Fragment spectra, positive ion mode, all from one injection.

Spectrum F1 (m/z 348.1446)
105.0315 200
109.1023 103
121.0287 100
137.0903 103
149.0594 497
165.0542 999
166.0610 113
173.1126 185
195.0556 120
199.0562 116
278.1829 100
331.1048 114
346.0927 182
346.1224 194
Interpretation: Ion formula probably C18H22NO6+. This ion alone may not settle the call. RT = 4.6 min.
Assigned peaks: m/z 109.1023 C8H13+; m/z 121.0287 C7H5O2+; m/z 149.0594 C9H9O2+; m/z 165.0542 C9H9O3+

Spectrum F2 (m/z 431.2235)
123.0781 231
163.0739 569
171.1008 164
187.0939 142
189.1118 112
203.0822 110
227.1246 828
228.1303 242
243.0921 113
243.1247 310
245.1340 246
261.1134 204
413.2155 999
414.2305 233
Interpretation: Ion formula probably C21H35O9+. This spectrum alone may not be enough to confirm it. Much of the strong signal is not assigned to this ion. RT = 4.1 min

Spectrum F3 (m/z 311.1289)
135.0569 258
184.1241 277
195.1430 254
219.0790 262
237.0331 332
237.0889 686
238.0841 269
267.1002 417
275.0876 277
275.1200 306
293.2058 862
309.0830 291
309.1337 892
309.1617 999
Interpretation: No confident match or formula. RT = 2.9 min

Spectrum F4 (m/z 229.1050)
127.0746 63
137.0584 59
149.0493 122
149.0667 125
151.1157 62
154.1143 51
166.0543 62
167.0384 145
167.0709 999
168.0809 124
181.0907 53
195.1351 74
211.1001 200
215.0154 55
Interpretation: Ion formula probably C11H17O5+. RT = 1.7 min.
Structure candidates for C11H16O5 [M+H]+, most likely first: 3-(4-hydroxy-3,5-dimethoxyphenyl)propane-1,2-diol, COc1cc(CC(O)CO)cc(OC)c1O 6%; chlamydospordiol, COc1cc(=O)oc(C(C)C(C)O)c1CO 6%; COc1cc(O)c(CC(O)CO)cc1OC (in silico) 3%; not listed 85%
Assigned peaks: m/z 127.0746 C7H11O2+; m/z 137.0584 C8H9O2+ (loss of C3H8O3); m/z 167.0709 C9H11O3+ (loss of C2H6O2)

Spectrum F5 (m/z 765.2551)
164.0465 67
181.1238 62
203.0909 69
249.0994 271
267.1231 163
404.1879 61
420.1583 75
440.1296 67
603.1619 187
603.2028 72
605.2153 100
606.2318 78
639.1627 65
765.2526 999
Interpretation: Ion formula probably C34H46NaO18+. Class: Lignan glycosides. RT = 2.7 min.
Structure candidates for C34H46O18 [M+Na]+, most likely first: Eleutheroside E, COc1cc(C2OCC3C(c4cc(OC)c(OC5OC(CO)C(O)C(O)C5O)c(OC)c4)OCC23)cc(OC)c1OC1OC(CO)C(O)C(O)C1O 25%; COc1cc(C2OCC3C(c4cc(OC)c(OC5OC(CO)C(O)C(O)C5O)c(OC)c4)OCC23)cc(CO)c1OC1OC(CO)C(O)C(O)C1O 3%; COc1cc(C2OCC3C(c4cc(OC)c(OC5OC(OC)C(O)C(O)C5O)c(OC)c4)OCC23)cc(OC)c1OC1OC(CO)C(O)C(O)C1O 3%; not listed 69%
Assigned peaks: m/z 181.1238 C11H17O2+; m/z 249.0994 C10H17O7+; m/z 603.1619 C25H31O17+; m/z 603.2028 C28H36NaO13+; m/z 605.2153 C28H38NaO13+; m/z 639.1627 C28H31O17+; m/z 765.2526 precursor

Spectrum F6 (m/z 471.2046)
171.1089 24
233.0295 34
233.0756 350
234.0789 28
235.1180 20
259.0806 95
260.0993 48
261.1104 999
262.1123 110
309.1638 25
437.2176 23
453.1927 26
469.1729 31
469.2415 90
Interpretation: Tentative formulas, best first: C24H31N4O4S+ 0.11. RT = 4.2 min

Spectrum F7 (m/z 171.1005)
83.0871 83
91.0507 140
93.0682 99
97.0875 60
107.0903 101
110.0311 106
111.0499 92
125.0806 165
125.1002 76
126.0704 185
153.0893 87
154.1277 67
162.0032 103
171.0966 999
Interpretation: Precursor loses H2O to 153.0893. RT = 2.2 min

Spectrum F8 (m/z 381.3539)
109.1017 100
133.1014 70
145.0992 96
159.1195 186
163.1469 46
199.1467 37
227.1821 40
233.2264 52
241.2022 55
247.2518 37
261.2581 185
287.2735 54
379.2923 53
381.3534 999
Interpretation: Ion formula probably C28H45+. A better scan would help confirm this. RT = 8.2 min

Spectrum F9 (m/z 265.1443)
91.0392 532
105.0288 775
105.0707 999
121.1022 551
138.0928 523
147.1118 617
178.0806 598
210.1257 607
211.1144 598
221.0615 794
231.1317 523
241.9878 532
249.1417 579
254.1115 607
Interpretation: Precursor loses 3 H2O to 211.1144. Fragments with one fitting formula: 121.1022 C9H13+. RT = 2.5 min

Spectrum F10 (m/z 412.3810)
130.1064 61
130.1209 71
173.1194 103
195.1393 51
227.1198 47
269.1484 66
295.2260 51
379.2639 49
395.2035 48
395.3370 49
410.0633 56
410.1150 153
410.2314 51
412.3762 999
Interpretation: Ion formula probably C25H50NO3+. A better scan would help confirm this. RT = 5.8 min

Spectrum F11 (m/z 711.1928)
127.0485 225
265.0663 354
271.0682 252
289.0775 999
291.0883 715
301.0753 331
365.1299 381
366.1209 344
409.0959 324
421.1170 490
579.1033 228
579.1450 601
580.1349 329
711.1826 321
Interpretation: Ion formula probably C35H35O16+. A better scan would help confirm this. RT = 2.1 min.
Structure candidates for C35H34O16 [M+H]+, most likely first: Oc1cc(O)c2c(c1)OC(c1ccc(O)c(O)c1)C(OC1OCC(O)C(O)C1O)C2c1c(O)cc(O)c2c1OC(c1ccc(O)c(O)c1)C(O)C2 (in silico) 6%; Oc1cc(O)c2c(c1)OC(c1ccc(O)c(O)c1)C(O)C2c1c(OC2OCC(O)C(O)C2O)cc(O)c2c1OC(c1ccc(O)c(O)c1)C(O)C2 5%; not listed 89%
Assigned peaks: m/z 271.0682 C8H15O10+; m/z 289.0775 C8H17O11+; m/z 291.0883 C15H15O6+; m/z 301.0753 C9H17O11+; m/z 579.1033 C25H23O16+; m/z 579.1450 C30H27O12+

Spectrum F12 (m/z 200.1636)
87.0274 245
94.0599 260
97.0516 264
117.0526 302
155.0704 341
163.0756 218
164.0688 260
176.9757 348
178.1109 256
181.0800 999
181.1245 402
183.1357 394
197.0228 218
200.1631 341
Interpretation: Ion formula probably C11H22NO2+. This ion alone may not settle the call. Much of the strong signal is not assigned to this ion. RT = 2.4 min

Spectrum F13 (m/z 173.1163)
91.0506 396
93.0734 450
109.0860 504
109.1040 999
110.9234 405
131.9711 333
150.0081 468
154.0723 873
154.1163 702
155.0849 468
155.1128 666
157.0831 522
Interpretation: Ion formula probably C9H17O3+. A better scan would help confirm this. RT = 1.6 min

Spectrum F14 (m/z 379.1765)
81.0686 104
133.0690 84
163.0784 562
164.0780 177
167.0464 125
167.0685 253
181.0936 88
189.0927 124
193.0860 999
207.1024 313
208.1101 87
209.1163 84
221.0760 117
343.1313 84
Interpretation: Ion formula probably C20H27O7+. This ion alone may not settle the call. RT = 2.7 min.
Assigned peaks: m/z 81.0686 C6H9+; m/z 189.0927 C12H13O2+; m/z 193.0860 C11H13O3+; m/z 207.1024 C12H15O3+; m/z 209.1163 C12H17O3+

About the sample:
Sample origin: Homo sapiens
Instrument: maXis
Method: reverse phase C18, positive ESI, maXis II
Material: skin swab
Treatment: decomposition of donor body outdoors
Clinical group: deceased
Extract: 80% methanol
Dataset: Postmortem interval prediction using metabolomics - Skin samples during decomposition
